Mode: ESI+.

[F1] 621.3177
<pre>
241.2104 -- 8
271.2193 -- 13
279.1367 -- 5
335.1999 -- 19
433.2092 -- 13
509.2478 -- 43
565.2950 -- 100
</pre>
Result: Likely formula C33H50O7P2 ([M+H]+, ion C33H51O7P2+). This scan alone may not settle the call. Estimated probability 0.89. Observed at 63.4 min.
Peak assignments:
- 433.2092 = C24H35O3P2+ (loss of C9H16O4)
- 565.2950 = C30H47O6P2+ (loss of C3H4O)
Ranked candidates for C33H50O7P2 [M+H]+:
- CC(C)(C)c1ccc(OP2OCC3(CO2)COP(=O)(Oc2ccc(C(C)(C)C)cc2C(C)(C)C)OC3)c(C(C)(C)C)c1 (29%)
- CC(C)(C)c1ccc(OP2(=O)OCC3(CO2)COP(=O)(c2ccc(C(C)(C)C)cc2C(C)(C)C)OC3)c(C(C)(C)C)c1 (in silico) (3%)
- something else (68%)

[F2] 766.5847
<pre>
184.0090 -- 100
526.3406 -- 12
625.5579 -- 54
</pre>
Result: Ion formula probably C44H81NO7P+. This scan alone may not settle the call. Estimated probability 0.70. Observed at 63.8 min.
Peak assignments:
- 526.3406 = C28H49NO6P+

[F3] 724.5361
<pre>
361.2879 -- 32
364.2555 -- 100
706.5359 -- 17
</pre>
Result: Ion formula C41H75NO7P+; adduct and structure open. This scan alone may not settle the call. Estimated probability 0.98. Observed at 64.1 min.
Peak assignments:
- 361.2879 = C20H42O3P+

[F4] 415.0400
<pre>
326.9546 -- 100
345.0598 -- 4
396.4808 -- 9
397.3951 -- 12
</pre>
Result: Reads as inorganic or metal-containing ion. This scan alone may not settle the call. Estimated probability 0.78. Observed at 63.3 min.

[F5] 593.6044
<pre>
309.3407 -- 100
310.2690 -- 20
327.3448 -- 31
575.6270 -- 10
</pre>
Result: [M+H]+ of C38H76N2O2; probably CCCCCCCCCCCCCCCCCC(=O)NCCNC(=O)CCCCCCCCCCCCCCCCC or a near isomer. This scan alone may not settle the call. Estimated probability 0.71. Observed at 64.0 min.
Ranked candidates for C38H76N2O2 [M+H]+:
- CCCCCCCCCCCCCCCCCC(=O)NCCNC(=O)CCCCCCCCCCCCCCCCC (71%)
- something else (29%)

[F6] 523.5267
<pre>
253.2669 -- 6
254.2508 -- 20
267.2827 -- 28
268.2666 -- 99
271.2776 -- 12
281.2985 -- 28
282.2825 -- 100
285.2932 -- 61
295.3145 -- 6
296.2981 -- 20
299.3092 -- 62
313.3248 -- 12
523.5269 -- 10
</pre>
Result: Ion formula probably C33H67N2O2+. This scan alone may not settle the call. Estimated probability 0.70. Observed at 63.5 min.
Peak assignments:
- 253.2669 = C16H33N2+
- 254.2508 = C16H32NO+
- 267.2827 = C17H35N2+
- 268.2666 = C17H34NO+
- 271.2776 = C16H35N2O+
- 281.2985 = C18H37N2+
- 282.2825 = C18H36NO+
- 285.2932 = C17H37N2O+
- 295.3145 = C19H39N2+
- 296.2981 = C19H38NO+
- 299.3092 = C18H39N2O+
- 313.3248 = C19H41N2O+
- 523.5269 = C33H67N2O2+ (precursor)
Ranked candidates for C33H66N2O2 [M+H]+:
- N-[(hexadecanoylamino)methyl]hexadecanamide, CCCCCCCCCCCCCCCC(=O)NCNC(=O)CCCCCCCCCCCCCCC (7%)
- CCCCCCCCCCCCCCCC(=O)NCCNC(=O)CCCCCCCCCCCCCC (in silico) (5%)
- something else (88%)

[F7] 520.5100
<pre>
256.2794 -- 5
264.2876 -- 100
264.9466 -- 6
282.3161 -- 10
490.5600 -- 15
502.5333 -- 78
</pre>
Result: Ion formula C34H66NO2+; adduct and structure open. This scan alone may not settle the call. Some main peaks are unassigned, so the spectrum may be mixed. Observed at 63.9 min.

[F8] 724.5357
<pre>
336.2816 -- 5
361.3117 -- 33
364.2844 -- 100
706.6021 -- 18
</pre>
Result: Ion formula probably C41H75NO7P+. This scan alone may not settle the call. Observed at 63.2 min.

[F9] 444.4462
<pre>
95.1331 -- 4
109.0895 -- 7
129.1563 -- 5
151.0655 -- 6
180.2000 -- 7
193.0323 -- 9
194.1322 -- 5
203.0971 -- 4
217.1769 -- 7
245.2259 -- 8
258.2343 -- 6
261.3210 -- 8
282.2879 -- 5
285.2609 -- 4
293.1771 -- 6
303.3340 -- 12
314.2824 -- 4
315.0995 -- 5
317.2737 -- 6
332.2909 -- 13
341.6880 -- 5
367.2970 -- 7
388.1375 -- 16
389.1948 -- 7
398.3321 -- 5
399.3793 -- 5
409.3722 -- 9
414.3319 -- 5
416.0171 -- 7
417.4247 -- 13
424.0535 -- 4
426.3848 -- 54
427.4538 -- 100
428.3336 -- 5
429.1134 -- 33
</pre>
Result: Ion formula probably C27H58NO3+. This scan alone may not settle the call. Some main peaks are unassigned, so the spectrum may be mixed. Observed at 64.3 min.

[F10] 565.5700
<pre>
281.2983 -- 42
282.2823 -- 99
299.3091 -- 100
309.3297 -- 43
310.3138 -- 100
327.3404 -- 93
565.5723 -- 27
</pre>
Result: [M+H]+ of C36H72N2O2; probably N-[2-(hexadecanoylamino)ethyl]octadecanamide, CCCCCCCCCCCCCCCCCC(=O)NCCNC(=O)CCCCCCCCCCCCCCC or a near isomer. Estimated probability 0.73. Observed at 64.1 min.
Peak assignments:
- 281.2983 = C18H37N2+
- 282.2823 = C18H36NO+
- 299.3091 = C18H39N2O+
- 309.3297 = C20H41N2+
- 310.3138 = C20H40NO+
- 327.3404 = C20H43N2O+
- 565.5723 = C36H73N2O2+ (precursor)
Ranked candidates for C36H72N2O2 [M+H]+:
- N-[2-(hexadecanoylamino)ethyl]octadecanamide, CCCCCCCCCCCCCCCCCC(=O)NCCNC(=O)CCCCCCCCCCCCCCC (73%)
- something else (27%)

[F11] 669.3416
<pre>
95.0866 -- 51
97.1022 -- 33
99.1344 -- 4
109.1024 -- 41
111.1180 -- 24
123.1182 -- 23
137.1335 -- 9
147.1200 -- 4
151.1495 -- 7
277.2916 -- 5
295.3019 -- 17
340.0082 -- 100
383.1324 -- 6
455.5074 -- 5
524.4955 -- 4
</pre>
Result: By mass alone: 111.1180 C8H15+, 97.1022 C7H13+. No confident formula. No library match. Observed at 64.0 min.

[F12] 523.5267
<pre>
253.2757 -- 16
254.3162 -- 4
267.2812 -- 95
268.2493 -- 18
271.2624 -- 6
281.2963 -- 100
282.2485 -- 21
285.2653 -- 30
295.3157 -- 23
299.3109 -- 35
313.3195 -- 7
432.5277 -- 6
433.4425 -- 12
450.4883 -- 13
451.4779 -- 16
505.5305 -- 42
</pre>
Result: Ion formula probably C33H67N2O2+. This scan alone may not settle the call. Estimated probability 0.58. Observed at 63.5 min.
Peak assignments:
- 267.2812 = C17H35N2+
- 281.2963 = C18H37N2+
- 282.2485 = C17H32NO2+
- 295.3157 = C19H39N2+
- 299.3109 = C18H39N2O+
- 433.4425 = C30H57O+ (loss of C3H10N2O)
Ranked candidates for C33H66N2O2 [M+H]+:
- N-[(hexadecanoylamino)methyl]hexadecanamide, CCCCCCCCCCCCCCCC(=O)NCNC(=O)CCCCCCCCCCCCCCC (6%)
- CCCCCCCCCCCCCCCC(=O)NCCNC(=O)CCCCCCCCCCCCCC (in silico) (4%)
- something else (90%)

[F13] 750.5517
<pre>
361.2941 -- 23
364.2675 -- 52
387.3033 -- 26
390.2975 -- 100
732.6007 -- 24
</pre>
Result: Ion formula C43H77NO7P+; adduct and structure open. This scan alone may not settle the call. Estimated probability 0.95. Observed at 64.1 min.
Peak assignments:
- 387.3033 = C22H44O3P+

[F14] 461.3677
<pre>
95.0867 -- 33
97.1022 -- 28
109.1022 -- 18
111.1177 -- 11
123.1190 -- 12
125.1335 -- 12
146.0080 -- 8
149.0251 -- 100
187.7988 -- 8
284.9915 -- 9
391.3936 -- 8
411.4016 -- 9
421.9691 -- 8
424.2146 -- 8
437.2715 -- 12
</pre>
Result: Likely formula C29H48O4 ([M+H]+, ion C29H49O4+). Class: Benzene and substituted derivatives. Estimated probability 0.84. Observed at 64.2 min.
Peak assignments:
- 95.0867 = C7H11+
- 97.1022 = C7H13+
- 109.1022 = C8H13+
- 111.1177 = C8H15+
- 123.1190 = C9H15+
- 125.1335 = C9H17+
- 149.0251 = C8H5O3+
Ranked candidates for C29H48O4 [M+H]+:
- 1-O-decyl 2-O-undecyl benzene-1,2-dicarboxylate, CCCCCCCCCCCOC(=O)c1ccccc1C(=O)OCCCCCCCCCC (19%)
- 2-henicosoxycarbonylbenzoic acid, CCCCCCCCCCCCCCCCCCCCCOC(=O)c1ccccc1C(=O)O (7%)
- 1-O-decyl 2-O-(9-methyldecyl) benzene-1,2-dicarboxylate, CCCCCCCCCCOC(=O)c1ccccc1C(=O)OCCCCCCCCC(C)C (3%)
- something else (71%)

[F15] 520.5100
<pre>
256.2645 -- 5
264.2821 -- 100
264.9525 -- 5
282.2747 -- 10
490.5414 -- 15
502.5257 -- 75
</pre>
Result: Likely the lipid Cer 34:1;O2 (C34H67NO3, [M+H-H2O]+). This scan alone may not settle the call. Estimated probability 0.71. Observed at 63.9 min.
Peak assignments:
- 256.2645 = C16H34NO+

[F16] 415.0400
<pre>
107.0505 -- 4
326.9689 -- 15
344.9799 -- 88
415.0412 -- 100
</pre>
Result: Reads as inorganic or metal-containing ion. Estimated probability 0.80. Observed at 63.3 min.

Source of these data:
Species: Mus musculus
Instrument: LTQ Orbitrap Velos
Study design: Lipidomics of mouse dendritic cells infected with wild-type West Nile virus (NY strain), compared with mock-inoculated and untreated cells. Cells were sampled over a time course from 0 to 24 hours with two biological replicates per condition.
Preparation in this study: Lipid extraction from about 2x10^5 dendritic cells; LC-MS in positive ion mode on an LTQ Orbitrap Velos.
Time: 12 h
Treatment: West Nile virus wild type (WNV-NY)
Material: dendritic cells
Method: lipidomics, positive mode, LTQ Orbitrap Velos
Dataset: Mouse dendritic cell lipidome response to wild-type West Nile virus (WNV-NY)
Keywords: omics, proteomics, West Nile virus
